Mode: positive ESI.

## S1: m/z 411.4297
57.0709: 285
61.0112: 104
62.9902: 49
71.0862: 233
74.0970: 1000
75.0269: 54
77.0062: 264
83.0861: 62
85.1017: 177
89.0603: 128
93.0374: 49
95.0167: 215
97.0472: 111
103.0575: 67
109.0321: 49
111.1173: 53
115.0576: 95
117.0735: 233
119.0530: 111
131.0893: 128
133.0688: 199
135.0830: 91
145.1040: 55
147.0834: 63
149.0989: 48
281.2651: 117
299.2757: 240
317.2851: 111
Small ions: 89.0603 C4H9O2+, 85.1017 C6H13+, 83.0861 C6H11+, 74.0970 C4H12N+, 71.0862 C5H11+. RT = 17.0 min Energy setting: 30.

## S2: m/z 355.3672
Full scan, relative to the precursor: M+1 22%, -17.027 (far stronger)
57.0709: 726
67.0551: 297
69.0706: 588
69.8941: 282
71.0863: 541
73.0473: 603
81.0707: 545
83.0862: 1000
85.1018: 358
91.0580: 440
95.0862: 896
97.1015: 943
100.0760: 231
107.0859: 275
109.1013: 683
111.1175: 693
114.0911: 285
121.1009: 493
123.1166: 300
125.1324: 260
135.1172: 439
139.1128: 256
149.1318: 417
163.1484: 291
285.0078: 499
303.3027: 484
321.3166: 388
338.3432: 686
Peaks explained: 97.1015 C7H13+, 83.0862 C6H11+. A weak lead: FA 22:1 amide, C22H43NO, [M+NH4]+. Confidence 0.59. RT = 17.0 min Energy setting: 30.

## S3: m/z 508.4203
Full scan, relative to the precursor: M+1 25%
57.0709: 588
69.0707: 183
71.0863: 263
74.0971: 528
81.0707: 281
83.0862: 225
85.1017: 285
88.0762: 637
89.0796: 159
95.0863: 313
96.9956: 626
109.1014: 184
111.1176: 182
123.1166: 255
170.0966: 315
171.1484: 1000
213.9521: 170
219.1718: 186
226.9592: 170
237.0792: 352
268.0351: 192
Small ions: 170.0966 C12H12N+, 95.0863 C7H11+, 88.0762 C4H10NO+, 85.1017 C6H13+, 74.0971 C4H12N+. RT = 17.0 min Energy setting: 30.

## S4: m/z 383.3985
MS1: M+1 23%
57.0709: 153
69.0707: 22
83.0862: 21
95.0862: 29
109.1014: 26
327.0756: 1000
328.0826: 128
Best ion formula, uncertain: C24H51N2O+. This scan alone may not settle the call. Much of the strong signal is not assigned to this ion. RT = 16.9 min Energy setting: 30.

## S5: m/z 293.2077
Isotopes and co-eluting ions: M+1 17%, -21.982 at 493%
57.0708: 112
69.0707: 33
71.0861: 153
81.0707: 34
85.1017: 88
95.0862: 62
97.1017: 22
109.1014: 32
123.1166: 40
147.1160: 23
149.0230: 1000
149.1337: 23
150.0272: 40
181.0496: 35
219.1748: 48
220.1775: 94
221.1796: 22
The ion is C16H30NaO3+. Another ion of the same compound would help confirm this. RT = 17.0 min Energy setting: 30.

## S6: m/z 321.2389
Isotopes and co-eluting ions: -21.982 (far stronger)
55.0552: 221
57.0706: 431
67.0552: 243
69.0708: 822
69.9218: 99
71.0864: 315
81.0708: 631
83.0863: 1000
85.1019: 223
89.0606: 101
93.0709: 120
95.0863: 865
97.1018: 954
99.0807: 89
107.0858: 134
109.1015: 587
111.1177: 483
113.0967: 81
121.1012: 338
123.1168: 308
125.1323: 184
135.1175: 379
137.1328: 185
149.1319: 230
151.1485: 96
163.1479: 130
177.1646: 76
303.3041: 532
Main product ions: 97.1018 C7H13+, 95.0863 C7H11+, 83.0863 C6H11+. Best ion formula, uncertain: C18H34NaO3+. Confidence 0.50. RT = 16.9 min Energy setting: 30.

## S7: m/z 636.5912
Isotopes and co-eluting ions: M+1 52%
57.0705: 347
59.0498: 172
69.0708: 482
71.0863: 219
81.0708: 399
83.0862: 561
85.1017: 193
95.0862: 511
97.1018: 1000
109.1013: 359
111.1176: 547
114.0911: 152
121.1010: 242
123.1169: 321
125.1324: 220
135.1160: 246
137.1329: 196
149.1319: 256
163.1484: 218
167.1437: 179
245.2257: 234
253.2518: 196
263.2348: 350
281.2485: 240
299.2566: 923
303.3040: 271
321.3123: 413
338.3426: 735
Small ions: 111.1176 C8H15+, 109.1013 C8H13+, 97.1018 C7H13+, 95.0862 C7H11+, 83.0862 C6H11+. RT = 17.0 min Energy setting: 30.

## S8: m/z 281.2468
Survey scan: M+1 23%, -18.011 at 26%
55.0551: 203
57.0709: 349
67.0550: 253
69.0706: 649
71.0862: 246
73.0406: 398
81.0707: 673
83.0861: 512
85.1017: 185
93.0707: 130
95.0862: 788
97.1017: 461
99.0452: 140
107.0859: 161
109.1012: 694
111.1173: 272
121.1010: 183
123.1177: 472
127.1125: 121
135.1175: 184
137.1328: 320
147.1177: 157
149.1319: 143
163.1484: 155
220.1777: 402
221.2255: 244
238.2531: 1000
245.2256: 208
Fragments: 109.1012 C8H13+, 95.0862 C7H11+, 81.0707 C6H9+. The ion is C18H33O2+. Confidence 1.00. RT = 17.0 min Energy setting: 30.

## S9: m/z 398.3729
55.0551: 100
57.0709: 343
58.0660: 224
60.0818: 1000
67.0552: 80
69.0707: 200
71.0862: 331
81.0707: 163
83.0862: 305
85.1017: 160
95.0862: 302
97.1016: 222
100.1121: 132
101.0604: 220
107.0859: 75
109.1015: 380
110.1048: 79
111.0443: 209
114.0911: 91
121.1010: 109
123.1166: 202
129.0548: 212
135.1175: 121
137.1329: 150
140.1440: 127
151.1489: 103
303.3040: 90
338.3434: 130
Small ions: 109.1015 C8H13+, 97.1016 C7H13+, 95.0862 C7H11+, 83.0862 C6H11+, 71.0862 C5H11+. RT = 17.0 min Energy setting: 30.

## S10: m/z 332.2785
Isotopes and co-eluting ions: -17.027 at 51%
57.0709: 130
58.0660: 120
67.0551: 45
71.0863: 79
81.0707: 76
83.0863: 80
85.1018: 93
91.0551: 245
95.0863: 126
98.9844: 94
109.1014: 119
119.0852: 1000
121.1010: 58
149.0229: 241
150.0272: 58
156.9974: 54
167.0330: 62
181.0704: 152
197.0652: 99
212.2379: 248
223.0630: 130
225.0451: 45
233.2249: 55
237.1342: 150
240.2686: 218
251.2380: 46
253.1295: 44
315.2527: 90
Best ion formula, uncertain: C18H38NO4+. This spectrum alone may not be enough to confirm it. Confidence 0.82. RT = 17.0 min Energy setting: 30.

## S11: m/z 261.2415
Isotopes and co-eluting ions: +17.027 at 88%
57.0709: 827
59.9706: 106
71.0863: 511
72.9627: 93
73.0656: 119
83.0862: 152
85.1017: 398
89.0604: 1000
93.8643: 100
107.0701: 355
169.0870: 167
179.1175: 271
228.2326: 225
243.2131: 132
Assigned ions: 107.0701 C4H11O3+, 85.1017 C6H13+, 71.0863 C5H11+, 57.0709 C4H9+. [M+H]+ of C15H32O3; probably 2-(2-undecoxyethoxy)ethanol, CCCCCCCCCCCOCCOCCO or a near isomer. Confidence 0.71. RT = 16.9 min Energy setting: 30.
Candidates for C15H32O3 [M+H]+, with the chance of each: 2-(2-undecoxyethoxy)ethanol, CCCCCCCCCCCOCCOCCO, p=0.71 | other, p=0.29

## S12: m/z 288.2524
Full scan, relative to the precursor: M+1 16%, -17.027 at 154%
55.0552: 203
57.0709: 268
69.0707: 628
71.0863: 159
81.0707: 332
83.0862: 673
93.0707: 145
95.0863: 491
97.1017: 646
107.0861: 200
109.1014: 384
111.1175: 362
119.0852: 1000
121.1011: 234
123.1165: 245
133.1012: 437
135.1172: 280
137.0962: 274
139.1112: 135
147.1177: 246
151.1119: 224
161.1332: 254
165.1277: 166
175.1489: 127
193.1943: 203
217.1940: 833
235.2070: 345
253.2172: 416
Fragment formulas: 119.0852 C9H11+, 83.0862 C6H11+. C16H34NO3+; most likely C16H30O3 as [M+NH4]+. No structure assigned. Confidence 0.75. RT = 17.0 min Energy setting: 30.

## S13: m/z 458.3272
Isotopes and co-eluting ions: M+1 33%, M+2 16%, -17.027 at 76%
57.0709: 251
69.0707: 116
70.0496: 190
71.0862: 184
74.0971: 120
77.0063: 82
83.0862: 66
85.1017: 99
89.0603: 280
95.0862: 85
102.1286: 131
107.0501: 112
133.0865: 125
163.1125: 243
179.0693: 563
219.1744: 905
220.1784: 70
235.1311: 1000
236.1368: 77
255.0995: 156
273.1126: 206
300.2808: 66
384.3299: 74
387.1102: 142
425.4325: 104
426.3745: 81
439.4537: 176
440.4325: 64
Small ions: 163.1125 C11H15O+, 133.0865 C6H13O3+, 102.1286 C6H16N+, 89.0603 C4H9O2+, 71.0862 C5H11+. Often a marker: 89.0603 (polyethylene glycol unit); isomers are possible. RT = 17.0 min Energy setting: 30.

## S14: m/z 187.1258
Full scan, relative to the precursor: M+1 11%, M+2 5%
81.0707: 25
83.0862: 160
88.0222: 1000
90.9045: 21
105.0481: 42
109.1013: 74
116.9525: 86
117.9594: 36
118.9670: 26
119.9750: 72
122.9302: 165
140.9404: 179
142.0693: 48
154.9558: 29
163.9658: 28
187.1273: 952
Fragment formulas: 88.0222 C3H6NS+, 83.0862 C6H11+. Tentatively 3-cyclohexyl-1,1-dimethylthiourea, CN(C)C(=S)NC1CCCCC1 (C9H18N2S, [M+H]+). Confidence 0.62. RT = 16.9 min Energy setting: 30.
Candidates for C9H18N2S [M+H]+, with the chance of each: 3-cyclohexyl-1,1-dimethylthiourea, CN(C)C(=S)NC1CCCCC1, p=0.62 | other, p=0.38

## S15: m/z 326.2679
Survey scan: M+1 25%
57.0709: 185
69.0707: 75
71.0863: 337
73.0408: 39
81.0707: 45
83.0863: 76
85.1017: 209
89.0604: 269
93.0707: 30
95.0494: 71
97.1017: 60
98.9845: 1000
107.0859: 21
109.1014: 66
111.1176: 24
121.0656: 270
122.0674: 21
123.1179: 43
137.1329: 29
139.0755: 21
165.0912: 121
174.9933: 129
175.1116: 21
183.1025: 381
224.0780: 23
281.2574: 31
Main product ions: 183.1025 C10H15O3+, 165.0912 C10H13O2+, 121.0656 C8H9O+, 85.1017 C6H13+, 71.0863 C5H11+, 57.0709 C4H9+. C19H36NO3+; most likely C19H32O3 as [M+NH4]+. No structure assigned. Confidence 0.96. RT = 16.9 min Energy setting: 30.

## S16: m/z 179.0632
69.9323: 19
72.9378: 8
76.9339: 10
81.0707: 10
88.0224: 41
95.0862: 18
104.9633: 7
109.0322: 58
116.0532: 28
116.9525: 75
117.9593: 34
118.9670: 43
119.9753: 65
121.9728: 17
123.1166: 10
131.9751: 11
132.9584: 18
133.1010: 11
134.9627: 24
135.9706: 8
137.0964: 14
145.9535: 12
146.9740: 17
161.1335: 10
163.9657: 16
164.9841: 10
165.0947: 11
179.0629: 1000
Unassigned. RT = 16.9 min Energy setting: 30.

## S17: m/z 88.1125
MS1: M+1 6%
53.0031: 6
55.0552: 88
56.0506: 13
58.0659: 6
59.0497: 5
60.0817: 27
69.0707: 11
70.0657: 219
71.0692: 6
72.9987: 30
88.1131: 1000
Precursor loses C2H4 to 60.0817. RT = 16.9 min Energy setting: 30.

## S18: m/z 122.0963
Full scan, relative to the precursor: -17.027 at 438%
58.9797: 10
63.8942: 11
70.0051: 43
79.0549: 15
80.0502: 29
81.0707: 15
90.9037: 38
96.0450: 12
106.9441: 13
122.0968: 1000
Assigned ions: 81.0707 C6H9+, 80.0502 C5H6N+, 79.0549 C6H7+. The ion is C8H12N+. RT = 17.0 min Energy setting: 30.

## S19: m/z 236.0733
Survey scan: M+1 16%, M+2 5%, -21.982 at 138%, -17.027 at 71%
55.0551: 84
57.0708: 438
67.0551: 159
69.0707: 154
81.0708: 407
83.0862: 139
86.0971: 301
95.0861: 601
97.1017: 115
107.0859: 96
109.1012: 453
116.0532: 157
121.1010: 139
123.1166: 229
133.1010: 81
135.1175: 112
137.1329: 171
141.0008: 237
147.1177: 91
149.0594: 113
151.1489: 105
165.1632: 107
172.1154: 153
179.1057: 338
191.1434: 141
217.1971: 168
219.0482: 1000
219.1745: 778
Peaks explained: 219.0482 C12H11O2S+, 141.0008 C6H5O2S+, 95.0861 C7H11+, 81.0708 C6H9+, 67.0551 C5H7+, 57.0708 C4H9+. Best ion formula, uncertain: C12H14NO2S+. Confidence 0.78. RT = 17.0 min Energy setting: 30.
Candidates for C12H10O2S [M+NH4]+, with the chance of each: Diphenylsulfone, O=S(=O)(c1ccccc1)c1ccccc1, p=0.22 | other, p=0.78

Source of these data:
Organism or sample type: Homo sapiens
Mass spectrometer: Agilent 6545 QTOF
Preparation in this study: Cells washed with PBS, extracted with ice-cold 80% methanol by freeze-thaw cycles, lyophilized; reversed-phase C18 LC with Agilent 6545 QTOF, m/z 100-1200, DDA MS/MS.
Genotype: control (empty vector)
Strain: MDA-MB-231
Extract: 80% methanol
Material: breast cancer cells
This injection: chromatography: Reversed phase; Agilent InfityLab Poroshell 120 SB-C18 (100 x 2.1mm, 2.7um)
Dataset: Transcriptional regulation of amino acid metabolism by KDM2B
